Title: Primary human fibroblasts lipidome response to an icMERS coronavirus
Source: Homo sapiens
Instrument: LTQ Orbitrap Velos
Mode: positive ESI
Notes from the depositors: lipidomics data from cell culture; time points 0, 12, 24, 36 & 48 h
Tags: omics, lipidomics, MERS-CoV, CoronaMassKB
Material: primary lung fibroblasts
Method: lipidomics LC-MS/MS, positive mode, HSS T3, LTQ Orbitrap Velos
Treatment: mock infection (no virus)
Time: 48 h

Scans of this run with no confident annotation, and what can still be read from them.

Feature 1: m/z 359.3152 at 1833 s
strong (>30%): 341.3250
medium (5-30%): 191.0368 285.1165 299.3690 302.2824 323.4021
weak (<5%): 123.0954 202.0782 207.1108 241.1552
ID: Tentative composition C21H43O4+. A better scan would help confirm this.

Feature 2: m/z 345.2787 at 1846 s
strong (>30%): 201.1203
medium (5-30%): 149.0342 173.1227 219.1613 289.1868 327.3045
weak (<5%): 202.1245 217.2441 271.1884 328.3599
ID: The ion is C23H37O2+. A better scan would help confirm this. Some main peaks are unassigned, so the spectrum may be mixed.

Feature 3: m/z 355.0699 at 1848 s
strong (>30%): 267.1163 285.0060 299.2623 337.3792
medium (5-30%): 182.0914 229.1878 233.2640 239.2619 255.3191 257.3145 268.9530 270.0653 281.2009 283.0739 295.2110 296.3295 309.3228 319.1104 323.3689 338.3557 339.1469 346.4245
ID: Reads as siloxane background ion. A better scan would help confirm this. Estimated probability 0.93.

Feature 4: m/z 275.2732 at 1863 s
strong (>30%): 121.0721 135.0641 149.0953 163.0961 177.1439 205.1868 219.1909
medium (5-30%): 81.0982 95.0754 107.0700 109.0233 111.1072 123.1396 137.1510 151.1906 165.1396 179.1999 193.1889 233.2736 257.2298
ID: The ion is C20H35+. A better scan would help confirm this. Some main peaks are unassigned, so the spectrum may be mixed.

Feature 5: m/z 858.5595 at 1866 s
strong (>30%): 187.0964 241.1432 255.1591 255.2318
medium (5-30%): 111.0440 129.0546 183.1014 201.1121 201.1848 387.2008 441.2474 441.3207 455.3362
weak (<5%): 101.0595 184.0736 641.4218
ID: Small ions: 129.0546 C6H9O3+, 111.0440 C6H7O2+.

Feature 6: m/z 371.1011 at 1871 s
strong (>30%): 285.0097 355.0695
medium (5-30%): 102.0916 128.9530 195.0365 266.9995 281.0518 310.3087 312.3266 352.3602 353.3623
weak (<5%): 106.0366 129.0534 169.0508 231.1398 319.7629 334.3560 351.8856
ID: Reads as siloxane background ion. Estimated probability 0.95.

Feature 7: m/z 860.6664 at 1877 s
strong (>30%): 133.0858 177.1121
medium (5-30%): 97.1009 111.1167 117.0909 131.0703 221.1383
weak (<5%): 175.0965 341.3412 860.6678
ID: Tentatively CCCCCCCCCCCCCCCCCCOCCOCCOCCOCCOCCOCCOCCOCCOCCOCCOCCOCCOCCO or a related isomer (C44H90O14, [M+NH4]+). Likely class: Organooxygen compounds. Estimated probability 0.52.
Chance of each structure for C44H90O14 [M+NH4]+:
CCCCCCCCCCCCCCCCCCOCCOCCOCCOCCOCCOCCOCCOCCOCCOCCOCCOCCOCCO, p=0.33
none of these, p=0.67

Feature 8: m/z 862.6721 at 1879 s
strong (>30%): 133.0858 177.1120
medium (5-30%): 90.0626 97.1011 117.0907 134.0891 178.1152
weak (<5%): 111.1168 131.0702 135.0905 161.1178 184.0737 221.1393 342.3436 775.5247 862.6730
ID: Likely formula C44H90O14 ([M+NH4]+, ion C44H94NO14+). The selected precursor is its M+2 isotope peak. Estimated probability 0.82.

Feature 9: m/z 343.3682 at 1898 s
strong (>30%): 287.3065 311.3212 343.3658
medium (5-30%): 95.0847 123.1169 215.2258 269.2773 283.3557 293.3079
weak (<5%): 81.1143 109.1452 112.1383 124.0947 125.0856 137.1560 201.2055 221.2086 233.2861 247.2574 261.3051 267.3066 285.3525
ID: Losses from the precursor: C4H8 to 287.3065. Small ions: 123.1169 C9H15+.

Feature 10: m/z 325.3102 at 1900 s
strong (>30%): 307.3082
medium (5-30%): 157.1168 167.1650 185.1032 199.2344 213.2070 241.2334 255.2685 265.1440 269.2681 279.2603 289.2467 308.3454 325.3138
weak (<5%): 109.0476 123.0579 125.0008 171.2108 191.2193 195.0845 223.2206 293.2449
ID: The ion is C21H41O2+. A better scan would help confirm this. Some main peaks are unassigned, so the spectrum may be mixed.

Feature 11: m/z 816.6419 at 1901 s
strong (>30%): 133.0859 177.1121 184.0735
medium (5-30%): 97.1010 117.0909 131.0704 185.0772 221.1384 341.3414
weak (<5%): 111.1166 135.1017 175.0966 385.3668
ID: Small ions: 133.0859 C6H13O3+, 131.0704 C6H11O3+, 117.0909 C6H13O2+, 97.1010 C7H13+. Commonly read as 133.0859 (polyethylene glycol unit), though other structures fit.

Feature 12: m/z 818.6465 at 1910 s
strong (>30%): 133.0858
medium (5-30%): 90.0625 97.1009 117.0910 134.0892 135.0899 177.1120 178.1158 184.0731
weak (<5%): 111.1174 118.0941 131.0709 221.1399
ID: Small ions: 133.0858 C6H13O3+, 117.0910 C6H13O2+, 97.1009 C7H13+. Commonly read as 133.0858 (polyethylene glycol unit), though other structures fit.

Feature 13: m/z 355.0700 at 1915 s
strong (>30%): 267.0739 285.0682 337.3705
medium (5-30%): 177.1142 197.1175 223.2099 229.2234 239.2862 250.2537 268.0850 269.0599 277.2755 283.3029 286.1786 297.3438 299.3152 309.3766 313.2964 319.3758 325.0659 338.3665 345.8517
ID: Reads as siloxane background ion. A better scan would help confirm this. Estimated probability 0.93.

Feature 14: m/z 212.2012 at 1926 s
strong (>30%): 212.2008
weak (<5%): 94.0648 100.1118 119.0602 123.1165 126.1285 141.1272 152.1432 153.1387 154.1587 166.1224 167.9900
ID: Tentative composition C13H26NO+. A better scan would help confirm this. Estimated probability 0.86.

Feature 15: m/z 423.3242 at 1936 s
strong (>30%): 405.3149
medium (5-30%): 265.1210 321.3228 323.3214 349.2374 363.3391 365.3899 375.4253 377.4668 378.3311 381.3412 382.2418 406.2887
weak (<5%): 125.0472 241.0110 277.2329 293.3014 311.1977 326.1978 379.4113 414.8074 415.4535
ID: Losses from the precursor: H2O to 405.3149. Ranked ion formulas (unconfirmed): C29H43O2+ (16% of fragment height).

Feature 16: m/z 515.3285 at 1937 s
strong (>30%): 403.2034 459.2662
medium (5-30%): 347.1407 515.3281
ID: Losses from the precursor: C4H8 to 459.2662. Likely formula C31H47O4P ([M+H]+, ion C31H48O4P+). Estimated probability 0.85.

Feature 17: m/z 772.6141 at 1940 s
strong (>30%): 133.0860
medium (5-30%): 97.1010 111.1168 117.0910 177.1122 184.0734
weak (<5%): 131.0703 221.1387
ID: Tentatively CCCCCCCCCCCCCCCCCCOCCOCCOCCOCCOCCOCCOCCOCCOCCOCCOCCO or a related isomer (C40H82O12, [M+NH4]+). Estimated probability 0.60.
Chance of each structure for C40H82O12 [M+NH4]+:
CCCCCCCCCCCCCCCCCCOCCOCCOCCOCCOCCOCCOCCOCCOCCOCCOCCO, p=0.60
none of these, p=0.40

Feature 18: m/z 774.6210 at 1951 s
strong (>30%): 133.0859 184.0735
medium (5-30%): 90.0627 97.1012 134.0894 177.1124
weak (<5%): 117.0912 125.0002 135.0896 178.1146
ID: Small ions: 133.0859 C6H13O3+, 97.1012 C7H13+. Commonly read as 133.0859 (polyethylene glycol unit), though other structures fit.

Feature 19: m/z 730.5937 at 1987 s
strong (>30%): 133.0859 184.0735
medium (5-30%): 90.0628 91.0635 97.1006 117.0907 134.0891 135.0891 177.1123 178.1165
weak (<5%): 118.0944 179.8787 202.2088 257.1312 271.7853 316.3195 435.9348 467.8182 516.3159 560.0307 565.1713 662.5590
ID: Small ions: 133.0859 C6H13O3+, 117.0907 C6H13O2+, 97.1006 C7H13+. Commonly read as 133.0859 (polyethylene glycol unit), though other structures fit.

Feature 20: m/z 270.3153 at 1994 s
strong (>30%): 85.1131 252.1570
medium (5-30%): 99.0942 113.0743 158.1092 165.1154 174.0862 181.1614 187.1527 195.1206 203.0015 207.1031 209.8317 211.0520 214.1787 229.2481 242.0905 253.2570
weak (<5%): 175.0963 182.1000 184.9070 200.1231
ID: Tentative composition C18H40N+.

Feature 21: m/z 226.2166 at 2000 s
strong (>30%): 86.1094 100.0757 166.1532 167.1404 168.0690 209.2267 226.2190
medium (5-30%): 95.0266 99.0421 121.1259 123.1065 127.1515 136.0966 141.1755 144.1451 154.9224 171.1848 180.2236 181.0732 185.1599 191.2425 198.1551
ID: Small ions: 100.0757 C5H10NO+.

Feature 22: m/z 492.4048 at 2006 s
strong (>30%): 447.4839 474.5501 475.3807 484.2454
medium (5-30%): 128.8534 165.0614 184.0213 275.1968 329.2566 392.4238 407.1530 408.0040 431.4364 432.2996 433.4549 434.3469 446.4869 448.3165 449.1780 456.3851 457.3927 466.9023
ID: Losses from the precursor: 2 H2O to 456.3851. Tentative composition C30H54NO4+. Some main peaks are unassigned, so the spectrum may be mixed.
